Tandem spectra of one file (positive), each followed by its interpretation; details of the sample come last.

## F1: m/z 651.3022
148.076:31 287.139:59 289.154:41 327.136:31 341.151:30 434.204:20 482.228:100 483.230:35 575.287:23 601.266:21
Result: Ion C34H43N4O9+, likely [M+H]+ of C34H42N4O9; structure open. Observed at 4.1 min.
Assigned peaks: 601.266 C33H37N4O7+ loss of CH6O2; 575.287 C32H39N4O6+ loss of C2H4O3; 482.228 C26H32N3O6+; 434.204 C22H30N2O7+•; 341.151 C19H21N2O4+; 327.136 C21H17N3O+•; 289.154 C16H21N2O3+; 287.139 C16H19N2O3+; 148.076 C9H10NO+

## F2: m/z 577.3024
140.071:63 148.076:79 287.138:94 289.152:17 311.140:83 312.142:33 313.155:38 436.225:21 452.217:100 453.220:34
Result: Ion formula probably C32H41N4O6+. Observed at 4.2 min.
Assigned peaks: 452.217 C25H30N3O5+; 313.155 C18H21N2O3+; 311.140 C18H19N2O3+; 289.152 C11H21N4O5+; 287.138 C16H19N2O3+; 148.076 C9H10NO+; 140.071 C7H10NO2+

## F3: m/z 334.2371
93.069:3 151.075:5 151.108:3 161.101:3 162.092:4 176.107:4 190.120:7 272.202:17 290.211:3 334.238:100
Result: Ion formula probably C20H32NO3+. Observed at 4.3 min.

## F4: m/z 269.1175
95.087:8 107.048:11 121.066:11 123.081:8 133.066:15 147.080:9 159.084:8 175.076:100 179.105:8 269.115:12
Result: Ion formula C17H17O3+; adduct and structure open. A better scan would help confirm this. Observed at 4.3 min.
Assigned peaks: 269.115 C17H17O3+ (precursor); 175.076 C11H11O2+ loss of C6H6O; 147.080 C10H11O+; 133.066 C9H9O+; 123.081 C8H11O+; 121.066 C8H9O+; 107.048 C7H7O+; 95.087 C7H11+
Candidates, with the chance of each: Diphenolic acid, CC(CCC(=O)O)(c1ccc(O)cc1)c1ccc(O)cc1 as [M+H-H2O]+ 0.30; CC(=O)C(=Cc1ccc(O)cc1)Cc1ccc(O)cc1 as [M+H]+ 0.03; other 0.67

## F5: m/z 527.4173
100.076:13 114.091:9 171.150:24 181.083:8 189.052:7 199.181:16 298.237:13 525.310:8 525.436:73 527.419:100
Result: Ion formula C28H55N4O5+; adduct and structure open. A better scan would help confirm this. Observed at 4.3 min.

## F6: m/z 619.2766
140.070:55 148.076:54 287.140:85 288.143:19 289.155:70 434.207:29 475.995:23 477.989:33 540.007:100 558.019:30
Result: Ion C33H39N4O8+, likely [M+H]+ of C33H38N4O8; structure open. Likely class: Tetrapyrroles and derivatives. Observed at 4.4 min.
Assigned peaks: 434.207 C25H28N3O4+; 289.155 C16H21N2O3+; 287.140 C16H19N2O3+; 148.076 C9H10NO+; 140.070 C7H10NO2+
Candidates for C33H38N4O8 [M+H]+, with the chance of each: C=CC1=C(C)C(Cc2[nH]c(C3c4[nH]c(CC5NC(=O)C(C)=C5CCO)c(C)c4C(=O)C3C(=O)O)c(CCC(=O)O)c2C)NC1=O (in silico) 0.20; other 0.80

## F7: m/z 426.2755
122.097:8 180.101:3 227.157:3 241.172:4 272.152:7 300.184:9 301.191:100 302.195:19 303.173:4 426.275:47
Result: Ion formula probably C25H36N3O3+. Observed at 4.4 min.
Assigned peaks: 426.275 C25H36N3O3+ (precursor); 301.191 C18H25N2O2+; 122.097 C8H12N+

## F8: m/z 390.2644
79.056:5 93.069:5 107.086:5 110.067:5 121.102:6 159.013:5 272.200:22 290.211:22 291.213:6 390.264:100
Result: Ion formula probably C23H36NO4+. Observed at 4.4 min.
Assigned peaks: 390.264 C23H36NO4+ (precursor); 290.211 C18H28NO2+; 272.200 C18H26NO+; 121.102 C9H13+; 107.086 C8H11+; 93.069 C7H9+

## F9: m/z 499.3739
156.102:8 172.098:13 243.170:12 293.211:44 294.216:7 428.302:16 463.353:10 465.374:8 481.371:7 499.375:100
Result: Ion formula probably C27H51N2O6+. Observed at 4.5 min.
Assigned peaks: 499.375 C27H51N2O6+ (precursor); 463.353 C27H47N2O4+ loss of 2 H2O; 428.302 C23H42NO6+ loss of C4H9N; 293.211 C18H29O3+; 243.170 C12H23N2O3+; 156.102 C8H14NO2+

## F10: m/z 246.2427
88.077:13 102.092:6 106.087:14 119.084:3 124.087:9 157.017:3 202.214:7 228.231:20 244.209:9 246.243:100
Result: Ion formula C14H32NO2+; adduct and structure open. A better scan would help confirm this. Observed at 4.5 min.

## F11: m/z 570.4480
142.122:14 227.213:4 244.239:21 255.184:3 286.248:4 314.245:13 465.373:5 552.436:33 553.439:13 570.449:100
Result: Ion formula probably C31H60N3O6+. Observed at 4.7 min.
Assigned peaks: 570.449 C31H60N3O6+ (precursor); 552.436 C31H58N3O5+ loss of H2O; 465.373 C30H47N3O+•; 286.248 C15H32N3O2+; 244.239 C13H30N3O+; 142.122 C8H16NO+

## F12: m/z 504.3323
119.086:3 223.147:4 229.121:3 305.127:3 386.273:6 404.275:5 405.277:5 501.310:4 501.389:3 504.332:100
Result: Ion formula probably C29H46NO6+. A better scan would help confirm this. Observed at 4.8 min.

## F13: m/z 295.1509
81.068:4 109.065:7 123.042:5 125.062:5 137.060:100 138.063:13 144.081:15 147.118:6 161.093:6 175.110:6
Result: Low-mass fragments fit 109.065 C7H9O+. Observed at 5.2 min.

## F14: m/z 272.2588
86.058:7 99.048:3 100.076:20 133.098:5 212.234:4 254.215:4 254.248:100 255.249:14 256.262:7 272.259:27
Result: Neutral losses: H2O to 254.248. Formula candidates: C16H34NO2+ (score 0.89, explains 46%). Top candidate: [M+H]+ of C16H33NO2. If C16H34NO2+: main product ions: 254.248 C16H32NO+, 100.076 C5H10NO+. Observed at 5.3 min.

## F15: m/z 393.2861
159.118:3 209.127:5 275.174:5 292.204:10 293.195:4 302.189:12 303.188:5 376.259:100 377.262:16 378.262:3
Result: [M+NH4]+ of C21H33N3O3; best candidate, uncertain: CC(C)(C)C(=O)Nc1cc(NC(=O)C(C)(C)C)cc(NC(=O)C(C)(C)C)c1. Likely class: Benzene and substituted derivatives. Observed at 5.5 min.
Assigned peaks: 376.259 C21H34N3O3+ loss of NH3; 302.189 C19H26O3+•
Candidates for C21H33N3O3 [M+NH4]+, with the chance of each: CC(C)(C)C(=O)Nc1cc(NC(=O)C(C)(C)C)cc(NC(=O)C(C)(C)C)c1 0.66; N-[3,5-bis(2-methylbutanoylamino)phenyl]-2-methylbutanamide, CCC(C)C(=O)Nc1cc(NC(=O)C(C)CC)cc(NC(=O)C(C)CC)c1 0.05; other 0.29

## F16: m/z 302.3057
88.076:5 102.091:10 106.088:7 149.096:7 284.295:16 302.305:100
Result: Ion formula C18H40NO2+; adduct and structure open. Observed at 5.8 min.
Assigned peaks: 302.305 C18H40NO2+ (precursor); 284.295 C18H38NO+ loss of H2O; 102.091 C5H12NO+; 88.076 C4H10NO+
Candidates, with the chance of each: stearic acid, CCCCCCCCCCCCCCCCCC(=O)O as [M+NH4]+ 0.30; 2,2'-(Tetradecylimino)diethanol, CCCCCCCCCCCCCCN(CCO)CCO as [M+H]+ 0.05; other 0.65

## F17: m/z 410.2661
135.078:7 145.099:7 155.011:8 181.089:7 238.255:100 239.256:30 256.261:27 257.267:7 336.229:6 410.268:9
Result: Ion formula C19H41NO6P+; adduct and structure open. A better scan would help confirm this. Observed at 5.9 min.

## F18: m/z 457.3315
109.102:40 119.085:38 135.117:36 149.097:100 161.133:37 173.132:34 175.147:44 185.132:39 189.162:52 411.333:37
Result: Ion C29H45O4+, likely [M+H]+ of C29H44O4; structure open. Observed at 6.2 min.
Assigned peaks: 185.132 C14H17+; 175.147 C13H19+; 173.132 C13H17+; 161.133 C12H17+; 149.097 C10H13O+; 135.117 C10H15+; 119.085 C9H11+; 109.102 C8H13+
Candidates for C29H44O4 [M+H]+, with the chance of each: 30-Norhederagenin, C=C1CCC2(C(=O)O)CCC3(C)C(=CCC4C5(C)CCC(O)C(C)(CO)C5CCC43C)C2C1 0.11; CC(C)=CCCC1=C2C(CC3(C)C2CC(O)C2C4(C)CCC(O)C(C)C4CCC23C)OC1=O 0.04; other 0.85

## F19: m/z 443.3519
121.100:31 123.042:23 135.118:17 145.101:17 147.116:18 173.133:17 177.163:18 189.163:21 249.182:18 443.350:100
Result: Ion formula C29H47O3+; adduct and structure open. Observed at 6.4 min.

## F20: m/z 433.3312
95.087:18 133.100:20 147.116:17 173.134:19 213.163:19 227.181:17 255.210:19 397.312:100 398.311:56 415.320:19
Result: Ion formula C27H45O4+; adduct and structure open. Observed at 6.5 min.

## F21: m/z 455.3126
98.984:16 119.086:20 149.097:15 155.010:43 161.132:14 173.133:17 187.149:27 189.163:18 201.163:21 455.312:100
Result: Ion formula probably C27H44NaO4+. A better scan would help confirm this. Observed at 6.5 min.
Assigned peaks: 455.312 C27H44NaO4+ (precursor); 201.163 C15H21+; 187.149 C14H19+; 173.133 C13H17+; 161.132 C12H17+; 119.086 C9H11+
Candidates for C27H44O4 [M+Na]+, with the chance of each: Calcitetrol, C=C1C(=CC=C2CCCC3(C)C2CCC3C(C)CCC(O)C(C)(C)O)CC(O)CC1O 0.14; other 0.86

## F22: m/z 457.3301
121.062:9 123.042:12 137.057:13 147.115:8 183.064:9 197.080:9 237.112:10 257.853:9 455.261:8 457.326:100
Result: Ion formula probably C27H46NaO4+. A better scan would help confirm this. Observed at 6.8 min.

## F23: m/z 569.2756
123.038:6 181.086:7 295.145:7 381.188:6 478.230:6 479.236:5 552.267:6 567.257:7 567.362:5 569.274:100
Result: Ion formula probably C33H37N4O5+. A better scan would help confirm this. Observed at 7.0 min.
Assigned peaks: 569.274 C33H37N4O5+ (precursor); 295.145 C18H19N2O2+; 181.086 C10H13O3+

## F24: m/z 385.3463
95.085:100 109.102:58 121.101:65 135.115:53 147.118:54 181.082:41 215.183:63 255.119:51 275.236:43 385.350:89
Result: Ion formula C27H45O+; adduct and structure open. Observed at 7.1 min.

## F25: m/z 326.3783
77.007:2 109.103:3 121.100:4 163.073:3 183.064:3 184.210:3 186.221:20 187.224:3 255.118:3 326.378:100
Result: Tentatively Didecyl-dimethylammonium, CCCCCCCCCC[N+](C)(C)CCCCCCCCCC or a related isomer (C22H48N, [M]+). Observed at 7.3 min.

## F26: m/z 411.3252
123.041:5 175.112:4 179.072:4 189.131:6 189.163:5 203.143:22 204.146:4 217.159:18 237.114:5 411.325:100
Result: Ion formula probably C28H43O2+. Observed at 7.3 min.

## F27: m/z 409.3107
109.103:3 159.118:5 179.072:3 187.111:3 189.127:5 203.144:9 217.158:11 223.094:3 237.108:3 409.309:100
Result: Ion formula probably C28H41O2+. Observed at 7.5 min.

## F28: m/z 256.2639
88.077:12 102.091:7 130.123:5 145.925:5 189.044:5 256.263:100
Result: Ion C16H34NO+, likely [M+H]+ of C16H33NO; structure open. Observed at 7.6 min.

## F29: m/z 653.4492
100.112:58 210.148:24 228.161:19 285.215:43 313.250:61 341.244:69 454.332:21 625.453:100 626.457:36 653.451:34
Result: Tentatively Sporidesmolide II, CCC(C)C1N=C(O)C(C(C)C)OC(=O)C(CC(C)C)N(C)C(=O)C(C(C)C)N=C(O)C(C(C)C)OC(=O)C(CC(C)C)N=C1O or a related isomer (C34H60N4O8, [M+H]+). Likely class: Peptidomimetics. Observed at 7.6 min.
Assigned peaks: 653.451 C34H61N4O8+ (precursor); 625.453 C33H61N4O7+ loss of CO; 341.244 C18H33N2O4+; 313.250 C17H33N2O3+; 210.148 C12H20NO2+; 100.112 C6H14N+
Candidates for C34H60N4O8 [M+H]+, with the chance of each: Sporidesmolide II, CCC(C)C1N=C(O)C(C(C)C)OC(=O)C(CC(C)C)N(C)C(=O)C(C(C)C)N=C(O)C(C(C)C)OC(=O)C(CC(C)C)N=C1O 0.41; CC(C)CC1NC(=O)C(C(C)C)NC(=O)C(C(C)C)OC(=O)C(CC(C)C)N(C)C(=O)C(C(C)C)NC(=O)C(CC(C)C)OC1=O 0.10; other 0.49

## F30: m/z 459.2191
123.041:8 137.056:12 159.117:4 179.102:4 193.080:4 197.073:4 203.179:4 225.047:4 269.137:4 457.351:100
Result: Likely magnesium adduct ion: MgC16H38N3O8Cl+. A better scan would help confirm this. Observed at 7.7 min.

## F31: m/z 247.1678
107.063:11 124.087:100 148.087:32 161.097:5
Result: Ion formula probably C12H19N6+. Observed at 8.0 min.
Assigned peaks: 148.087 C8H10N3+ loss of C4H9N3; 124.087 C6H10N3+

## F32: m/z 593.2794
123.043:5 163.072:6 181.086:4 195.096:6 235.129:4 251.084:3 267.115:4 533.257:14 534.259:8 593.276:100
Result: Neutral losses: C2H4O2 to 533.257. Observed at 8.1 min.

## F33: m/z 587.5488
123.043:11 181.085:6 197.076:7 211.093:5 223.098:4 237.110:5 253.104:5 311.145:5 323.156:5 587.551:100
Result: Ion formula probably C36H72N2NaO2+. This ion alone may not settle the call. Observed at 9.0 min.

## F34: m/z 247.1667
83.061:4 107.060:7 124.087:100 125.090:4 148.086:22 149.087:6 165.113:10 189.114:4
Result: Ion formula probably C12H19N6+. Observed at 9.0 min.
Assigned peaks: 189.114 C10H13N4+ loss of C2H6N2; 165.113 C8H13N4+ loss of C4H6N2; 148.086 C8H10N3+ loss of C4H9N3; 124.087 C6H10N3+; 107.060 C6H7N2+; 83.061 C4H7N2+

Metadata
Organism: Ceratotherium simum simum
Acquired on: maXis
Study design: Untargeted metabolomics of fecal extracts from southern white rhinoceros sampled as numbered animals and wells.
Material: feces
Method: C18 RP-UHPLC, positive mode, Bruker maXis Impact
Extract: methanol
Title: SD Zoo - TheWilds - Maxis
